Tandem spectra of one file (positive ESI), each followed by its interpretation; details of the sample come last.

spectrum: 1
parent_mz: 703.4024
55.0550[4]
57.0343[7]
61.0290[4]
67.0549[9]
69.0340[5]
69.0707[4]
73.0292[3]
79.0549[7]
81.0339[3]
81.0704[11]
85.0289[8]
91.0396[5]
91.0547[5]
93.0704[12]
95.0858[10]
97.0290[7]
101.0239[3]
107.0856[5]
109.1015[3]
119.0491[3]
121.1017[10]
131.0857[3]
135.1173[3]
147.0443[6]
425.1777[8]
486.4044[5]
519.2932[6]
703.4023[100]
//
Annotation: By mass alone: 121.1017 C9H13+, 95.0858 C7H11+, 93.0704 C7H9+, 85.0289 C4H5O2+, 81.0704 C6H9+. Formula: undetermined. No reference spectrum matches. CE 27.5.

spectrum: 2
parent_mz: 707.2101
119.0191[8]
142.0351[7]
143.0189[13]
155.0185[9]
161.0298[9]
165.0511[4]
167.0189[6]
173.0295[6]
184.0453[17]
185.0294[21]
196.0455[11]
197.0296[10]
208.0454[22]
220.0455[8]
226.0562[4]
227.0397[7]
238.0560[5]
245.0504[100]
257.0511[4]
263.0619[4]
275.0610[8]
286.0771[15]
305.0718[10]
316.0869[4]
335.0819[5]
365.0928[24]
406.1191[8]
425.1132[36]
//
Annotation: Tentative formulas, best first: C23H39N4O21+ (score 0.27, explains 92%). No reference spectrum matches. CE 27.5.

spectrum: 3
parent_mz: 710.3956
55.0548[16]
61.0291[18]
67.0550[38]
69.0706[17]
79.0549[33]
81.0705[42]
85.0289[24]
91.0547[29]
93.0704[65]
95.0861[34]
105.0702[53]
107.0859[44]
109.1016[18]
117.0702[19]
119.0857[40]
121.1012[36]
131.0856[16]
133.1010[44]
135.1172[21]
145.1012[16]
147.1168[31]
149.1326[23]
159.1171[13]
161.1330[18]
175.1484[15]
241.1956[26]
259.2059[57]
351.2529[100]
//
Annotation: Ion C33H60NO15+, likely [M+NH4]+ of C33H56O15; structure open. Estimated probability 0.80. CE 27.5.

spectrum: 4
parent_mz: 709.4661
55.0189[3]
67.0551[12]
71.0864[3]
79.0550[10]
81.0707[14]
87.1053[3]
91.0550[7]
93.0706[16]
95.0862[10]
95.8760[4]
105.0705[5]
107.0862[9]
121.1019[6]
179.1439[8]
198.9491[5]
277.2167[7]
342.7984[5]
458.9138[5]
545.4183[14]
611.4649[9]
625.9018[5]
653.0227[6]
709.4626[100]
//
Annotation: By mass alone: 107.0862 C8H11+, 105.0705 C8H9+. Formula: undetermined. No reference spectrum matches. CE 27.5.

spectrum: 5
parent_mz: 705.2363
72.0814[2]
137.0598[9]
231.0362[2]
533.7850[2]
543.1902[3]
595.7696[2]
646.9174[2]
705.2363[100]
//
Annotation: [M+Na]+ of C32H42O16; a weak lead is Pinoresinol diglucoside, COc1cc(C2OCC3C(c4ccc(OC5OC(CO)C(O)C(O)C5O)c(OC)c4)OCC23)ccc1OC1OC(CO)C(O)C(O)C1O or something close to it. CE 27.5.

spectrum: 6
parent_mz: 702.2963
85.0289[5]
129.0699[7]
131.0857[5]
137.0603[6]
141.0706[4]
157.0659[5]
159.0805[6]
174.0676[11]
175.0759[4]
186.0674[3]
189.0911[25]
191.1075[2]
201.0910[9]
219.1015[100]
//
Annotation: [M+NH4]+ of C32H44O16; a weak lead is COc1cc(C2c3cc(O)c(OC)cc3CC(CO)C2COC2OC(CO)C(O)C(O)C2OC2OC(CO)C(O)C(O)C2O)ccc1O or something close to it. Class: Lignan glycosides. Estimated probability 0.53. CE 27.5.
Ranked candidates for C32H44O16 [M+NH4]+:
COc1cc(C2c3cc(O)c(OC)cc3CC(CO)C2COC2OC(CO)C(O)C(O)C2OC2OC(CO)C(O)C(O)C2O)ccc1O: 0.13
Clemastanin B, COc1cc(CC2COC(c3ccc(OC4OC(CO)C(O)C(O)C4O)c(OC)c3)C2CO)ccc1OC1OC(CO)C(O)C(O)C1O: 0.08
something else: 0.79

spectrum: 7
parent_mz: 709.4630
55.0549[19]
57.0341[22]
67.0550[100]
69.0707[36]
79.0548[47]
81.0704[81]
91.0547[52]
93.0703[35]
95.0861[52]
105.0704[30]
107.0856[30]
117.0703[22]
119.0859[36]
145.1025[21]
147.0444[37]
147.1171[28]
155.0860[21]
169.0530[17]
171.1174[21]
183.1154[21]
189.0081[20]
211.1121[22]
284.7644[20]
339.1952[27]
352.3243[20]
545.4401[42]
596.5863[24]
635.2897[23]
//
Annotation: By mass alone: 119.0859 C9H11+, 95.0861 C7H11+, 91.0547 C7H7+, 81.0704 C6H9+, 79.0548 C6H7+. Commonly read as 91.0547 (benzyl or tropylium), though other structures fit. Formula: undetermined. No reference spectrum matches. CE 27.5.

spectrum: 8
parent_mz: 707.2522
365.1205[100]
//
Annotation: Best ion formula, uncertain: C32H44NaO16+. Estimated probability 0.86. CE 27.5.

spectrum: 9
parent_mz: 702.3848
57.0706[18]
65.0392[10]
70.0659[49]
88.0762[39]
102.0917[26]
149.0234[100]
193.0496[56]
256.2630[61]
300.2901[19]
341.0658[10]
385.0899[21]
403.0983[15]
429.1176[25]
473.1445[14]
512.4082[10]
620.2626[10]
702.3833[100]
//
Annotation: By mass alone: 102.0917 C5H12NO+, 88.0762 C4H10NO+, 65.0392 C5H5+. Tentative formulas, best first: C38H56NO11+ (score 0.56, explains 74%). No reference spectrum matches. CE 27.5.

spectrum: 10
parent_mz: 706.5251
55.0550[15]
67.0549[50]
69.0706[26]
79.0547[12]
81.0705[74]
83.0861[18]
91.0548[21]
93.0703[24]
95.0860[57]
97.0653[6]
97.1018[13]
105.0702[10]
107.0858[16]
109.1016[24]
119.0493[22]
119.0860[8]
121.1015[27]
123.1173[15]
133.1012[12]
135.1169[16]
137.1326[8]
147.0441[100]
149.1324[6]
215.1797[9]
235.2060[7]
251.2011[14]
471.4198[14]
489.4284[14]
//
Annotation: Best ion formula, uncertain: C41H72NO8+. Estimated probability 0.82. CE 27.5.

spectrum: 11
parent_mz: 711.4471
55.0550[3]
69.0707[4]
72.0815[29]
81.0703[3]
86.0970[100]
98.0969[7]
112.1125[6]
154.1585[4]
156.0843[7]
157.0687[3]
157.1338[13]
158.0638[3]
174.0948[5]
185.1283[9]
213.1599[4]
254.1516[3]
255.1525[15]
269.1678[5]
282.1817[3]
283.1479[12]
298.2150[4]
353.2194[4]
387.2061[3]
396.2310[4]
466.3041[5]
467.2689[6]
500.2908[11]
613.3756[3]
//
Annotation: By mass alone: 157.1338 C8H17N2O+, 112.1125 C7H14N+, 98.0969 C6H12N+, 86.0970 C5H12N+. Commonly read as 86.0970 (leucine or isoleucine immonium), though other structures fit. Formula: undetermined. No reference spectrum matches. CE 27.5.

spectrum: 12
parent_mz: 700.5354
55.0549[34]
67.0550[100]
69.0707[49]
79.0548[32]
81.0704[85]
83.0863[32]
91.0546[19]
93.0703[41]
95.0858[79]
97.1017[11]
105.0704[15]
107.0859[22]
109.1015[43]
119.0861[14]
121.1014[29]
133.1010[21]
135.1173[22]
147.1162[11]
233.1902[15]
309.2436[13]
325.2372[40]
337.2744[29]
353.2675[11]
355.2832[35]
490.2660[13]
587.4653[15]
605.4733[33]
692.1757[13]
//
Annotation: By mass alone: 109.1015 C8H13+, 95.0858 C7H11+, 93.0703 C7H9+, 81.0704 C6H9+, 79.0548 C6H7+. Formula: undetermined. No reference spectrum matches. CE 27.5.

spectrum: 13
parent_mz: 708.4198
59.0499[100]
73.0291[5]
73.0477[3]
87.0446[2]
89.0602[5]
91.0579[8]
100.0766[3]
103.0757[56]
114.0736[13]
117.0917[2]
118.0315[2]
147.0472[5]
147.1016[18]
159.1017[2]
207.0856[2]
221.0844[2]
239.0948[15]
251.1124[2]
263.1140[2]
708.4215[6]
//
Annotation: By mass alone: 147.1016 C7H15O3+, 103.0757 C5H11O2+. Formula: undetermined. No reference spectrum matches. CE 27.5.

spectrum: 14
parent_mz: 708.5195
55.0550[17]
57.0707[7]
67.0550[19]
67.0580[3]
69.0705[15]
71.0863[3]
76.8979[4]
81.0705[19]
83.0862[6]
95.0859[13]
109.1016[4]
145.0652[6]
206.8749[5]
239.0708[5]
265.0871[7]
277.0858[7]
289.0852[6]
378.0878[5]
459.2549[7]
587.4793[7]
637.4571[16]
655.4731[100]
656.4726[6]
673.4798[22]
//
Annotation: Ion C44H70NO6+, likely [M+NH4]+ of C44H66O6; structure open. Estimated probability 0.78. CE 27.5.

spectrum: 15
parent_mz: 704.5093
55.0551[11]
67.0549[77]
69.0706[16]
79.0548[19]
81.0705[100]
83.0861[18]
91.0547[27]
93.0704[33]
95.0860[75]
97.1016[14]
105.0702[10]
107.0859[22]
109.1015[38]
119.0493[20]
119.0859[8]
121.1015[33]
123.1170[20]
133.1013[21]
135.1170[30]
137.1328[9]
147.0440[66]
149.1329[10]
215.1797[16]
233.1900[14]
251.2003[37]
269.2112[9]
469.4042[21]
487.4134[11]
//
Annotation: By mass alone: 121.1015 C9H13+, 109.1015 C8H13+, 95.0860 C7H11+, 93.0704 C7H9+, 81.0705 C6H9+. Formula: undetermined. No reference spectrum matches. CE 27.5.

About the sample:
Organism listed for the study: Ginkgo biloba
Mass spectrometer: Q Exactive
Study: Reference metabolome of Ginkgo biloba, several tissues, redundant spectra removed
